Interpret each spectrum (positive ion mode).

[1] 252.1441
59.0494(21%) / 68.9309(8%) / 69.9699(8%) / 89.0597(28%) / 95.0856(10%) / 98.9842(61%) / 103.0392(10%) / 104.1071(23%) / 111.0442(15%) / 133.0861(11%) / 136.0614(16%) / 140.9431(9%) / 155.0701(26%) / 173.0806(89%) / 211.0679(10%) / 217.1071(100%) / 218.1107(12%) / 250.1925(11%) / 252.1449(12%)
Tentative composition C10H22NO6+. The call may need more than this one scan. Estimated probability 0.64. Elutes at 5.2 min.
Peak formulas, by exact mass: 59.0494 C3H7O+ (loss of C7H15NO5); 89.0597 C4H9O2+ (loss of C6H13NO4); 95.0856 C7H11+ (loss of C3H11NO6); 103.0392 C4H7O3+ (loss of C6H15NO3); 111.0442 C6H7O2+ (loss of C4H15NO4); 133.0861 C6H13O3+ (loss of C4H9NO3); 155.0701 C8H11O3+ (loss of C2H11NO3); 173.0806 C8H13O4+ (loss of C2H9NO2); 217.1071 C10H17O5+ (loss of H2O + NH3); 252.1449 C10H22NO6+ (precursor)

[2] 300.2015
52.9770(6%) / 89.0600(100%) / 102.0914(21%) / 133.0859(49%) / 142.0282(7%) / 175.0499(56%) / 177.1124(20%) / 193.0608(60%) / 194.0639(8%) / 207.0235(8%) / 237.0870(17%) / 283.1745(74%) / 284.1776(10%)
Tentative composition C12H30NO7+. Estimated probability 0.72. Elutes at 5.3 min.
Peak formulas, by exact mass: 89.0600 C4H9O2+; 133.0859 C6H13O3+ (loss of C6H17NO4); 283.1745 C12H27O7+ (loss of NH3)

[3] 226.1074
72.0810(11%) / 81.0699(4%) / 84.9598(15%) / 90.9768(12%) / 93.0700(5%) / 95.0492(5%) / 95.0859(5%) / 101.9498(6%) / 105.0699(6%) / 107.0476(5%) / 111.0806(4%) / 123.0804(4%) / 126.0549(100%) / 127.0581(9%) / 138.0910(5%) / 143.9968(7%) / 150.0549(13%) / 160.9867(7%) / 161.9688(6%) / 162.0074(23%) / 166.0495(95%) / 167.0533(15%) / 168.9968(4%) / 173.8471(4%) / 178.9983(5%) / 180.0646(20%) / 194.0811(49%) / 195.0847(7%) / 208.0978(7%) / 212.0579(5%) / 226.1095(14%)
C11H16NO4+; most likely C11H15NO4 as [M+H]+. No structure assigned. Estimated probability 0.77. Elutes at 5.4 min.
Peak formulas, by exact mass: 72.0810 C4H10N+ (loss of C7H6O4); 81.0699 C6H9+ (loss of C5H7NO4); 93.0700 C7H9+ (loss of C4H7NO4); 95.0492 C6H7O+ (loss of C5H9NO3); 95.0859 C7H11+ (loss of C4H5NO4); 105.0699 C8H9+ (loss of C3H7NO4); 111.0806 C7H11O+ (loss of C4H5NO3); 123.0804 C8H11O+ (loss of C3H5NO3); 126.0549 C6H8NO2+ (loss of C5H8O2); 138.0910 C8H12NO+ (loss of C3H4O3); 150.0549 C8H8NO2+ (loss of C3H8O2); 166.0495 C8H8NO3+ (loss of C3H8O); 180.0646 C9H10NO3+ (loss of C2H6O); 194.0811 C10H12NO3+ (loss of CH4O); 208.0978 C11H14NO3+ (loss of H2O); 226.1095 C11H16NO4+ (precursor)

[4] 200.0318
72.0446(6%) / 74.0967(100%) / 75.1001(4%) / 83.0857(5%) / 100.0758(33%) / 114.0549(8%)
Ion formula C9H7NNaO3+; adduct and structure open. This ion alone may not settle the call. Much of the strong signal is not assigned to this ion. Elutes at 5.4 min.

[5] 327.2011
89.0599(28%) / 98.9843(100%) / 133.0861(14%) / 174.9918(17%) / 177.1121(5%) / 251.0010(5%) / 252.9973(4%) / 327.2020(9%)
Ion formula C14H31O8+; adduct and structure open. This ion alone may not settle the call. Much of the strong signal is not assigned to this ion. Elutes at 5.5 min.

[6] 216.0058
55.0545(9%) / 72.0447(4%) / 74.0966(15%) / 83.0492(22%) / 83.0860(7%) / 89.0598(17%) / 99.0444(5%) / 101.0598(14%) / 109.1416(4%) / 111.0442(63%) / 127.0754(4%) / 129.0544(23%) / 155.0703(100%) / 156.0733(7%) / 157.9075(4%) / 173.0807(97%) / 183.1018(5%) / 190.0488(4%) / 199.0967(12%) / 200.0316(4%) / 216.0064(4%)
Ion formula C9H7KNO3+; adduct and structure open. This ion alone may not settle the call. Much of the strong signal is not assigned to this ion. Elutes at 5.5 min.

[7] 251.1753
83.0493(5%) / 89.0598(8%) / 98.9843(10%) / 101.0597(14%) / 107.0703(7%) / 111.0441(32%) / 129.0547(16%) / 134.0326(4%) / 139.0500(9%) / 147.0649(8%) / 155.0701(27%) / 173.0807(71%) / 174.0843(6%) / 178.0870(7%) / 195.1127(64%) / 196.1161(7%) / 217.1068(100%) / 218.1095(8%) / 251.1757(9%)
Tentative composition C14H23N2O2+. Much of the strong signal is not assigned to this ion. Elutes at 5.6 min.

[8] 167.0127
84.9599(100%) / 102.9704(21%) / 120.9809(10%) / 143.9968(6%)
Reads as inorganic or metal-containing ion. Estimated probability 0.80. Elutes at 5.6 min.

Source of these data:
Organism or sample type: Mitragyna speciosa
Mass spectrometer: Q Exactive Plus
Material: leaf
Strain: red vein
Method: positive mode, Q Exactive Plus
Title: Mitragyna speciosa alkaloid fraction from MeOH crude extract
Tags: Natural Product
